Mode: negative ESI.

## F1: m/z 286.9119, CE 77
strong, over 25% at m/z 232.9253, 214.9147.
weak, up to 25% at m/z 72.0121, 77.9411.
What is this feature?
Reads as inorganic or metal-containing ion. Observed at 18.3 min.

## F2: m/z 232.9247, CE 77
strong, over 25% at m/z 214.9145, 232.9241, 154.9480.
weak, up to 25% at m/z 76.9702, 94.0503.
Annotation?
Reads as inorganic or metal-containing ion. Observed at 18.3 min.

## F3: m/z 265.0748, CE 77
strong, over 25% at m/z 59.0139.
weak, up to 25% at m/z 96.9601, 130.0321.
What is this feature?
Composition C10H17O6S-; not identified further. A better scan would help confirm this. Observed at 18.3 min.

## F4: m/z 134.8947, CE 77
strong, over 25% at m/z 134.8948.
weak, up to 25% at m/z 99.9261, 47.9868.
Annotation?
Reads as inorganic or metal-containing ion. A better scan would help confirm this. The spectrum may be mixed. Observed at 18.3 min.

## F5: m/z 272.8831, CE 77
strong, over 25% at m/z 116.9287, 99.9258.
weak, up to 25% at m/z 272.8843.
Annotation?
Reads as inorganic or metal-containing ion. A better scan would help confirm this. Observed at 18.3 min.

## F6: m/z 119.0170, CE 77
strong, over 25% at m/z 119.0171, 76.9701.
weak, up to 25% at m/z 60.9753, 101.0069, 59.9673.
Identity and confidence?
Peaks explained: 101.0069 C4H5OS-, 76.9701 CHO2S-, 60.9753 CHOS-. Ion formula probably C4H7O2S-. Likely class: Sulfonyls. Observed at 18.3 min.

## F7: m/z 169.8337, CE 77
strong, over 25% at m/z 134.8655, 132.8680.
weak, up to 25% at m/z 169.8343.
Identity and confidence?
Reads as inorganic or metal-containing ion. A better scan would help confirm this. Observed at 18.3 min.

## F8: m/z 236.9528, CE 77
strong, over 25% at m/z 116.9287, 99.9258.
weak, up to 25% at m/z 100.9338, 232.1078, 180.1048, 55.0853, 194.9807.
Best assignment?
Reads as inorganic or metal-containing ion. A better scan would help confirm this. Observed at 18.3 min.

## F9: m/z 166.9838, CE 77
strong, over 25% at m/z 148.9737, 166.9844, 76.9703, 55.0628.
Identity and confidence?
Ion formula probably C4H7O3S2-. A better scan would help confirm this. Observed at 18.3 min.

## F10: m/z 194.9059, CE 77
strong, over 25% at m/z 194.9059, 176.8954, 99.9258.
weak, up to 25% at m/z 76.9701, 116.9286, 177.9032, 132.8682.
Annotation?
Reads as inorganic or metal-containing ion. Observed at 18.3 min.

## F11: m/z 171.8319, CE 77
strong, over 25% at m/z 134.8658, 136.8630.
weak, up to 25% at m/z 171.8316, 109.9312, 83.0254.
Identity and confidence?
Reads as inorganic or metal-containing ion. A better scan would help confirm this. Observed at 18.3 min.

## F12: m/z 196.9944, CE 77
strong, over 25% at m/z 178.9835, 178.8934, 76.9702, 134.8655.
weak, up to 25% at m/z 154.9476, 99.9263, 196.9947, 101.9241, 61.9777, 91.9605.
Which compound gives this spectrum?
Reads as inorganic or metal-containing ion. The spectrum may be mixed. Observed at 18.3 min.

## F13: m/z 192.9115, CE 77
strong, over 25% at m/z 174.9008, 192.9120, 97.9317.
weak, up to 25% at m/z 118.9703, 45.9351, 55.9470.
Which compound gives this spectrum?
Reads as inorganic or metal-containing ion. Observed at 18.3 min.

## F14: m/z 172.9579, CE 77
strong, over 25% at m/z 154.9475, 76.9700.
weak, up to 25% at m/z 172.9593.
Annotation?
Ion formula probably C2H5O5S2-. A better scan would help confirm this. Observed at 18.3 min.

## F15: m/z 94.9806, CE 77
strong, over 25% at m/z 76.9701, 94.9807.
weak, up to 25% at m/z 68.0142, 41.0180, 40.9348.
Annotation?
Ion formula probably CH3O3S-. Observed at 18.3 min.
Candidates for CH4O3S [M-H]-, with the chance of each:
hydroxymethanesulfinic acid, O=S(O)CO, p=0.29
C=S(=O)(O)O, p=0.16
none of these, p=0.55

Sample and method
Sample origin: Escherichia coli
Mass spectrometer: Thermo Orbitrap Exploris 240
This injection: time: 2 h; strain: clinical isolate; material: bacterial cell pellet; dose: 4x MIC
Study: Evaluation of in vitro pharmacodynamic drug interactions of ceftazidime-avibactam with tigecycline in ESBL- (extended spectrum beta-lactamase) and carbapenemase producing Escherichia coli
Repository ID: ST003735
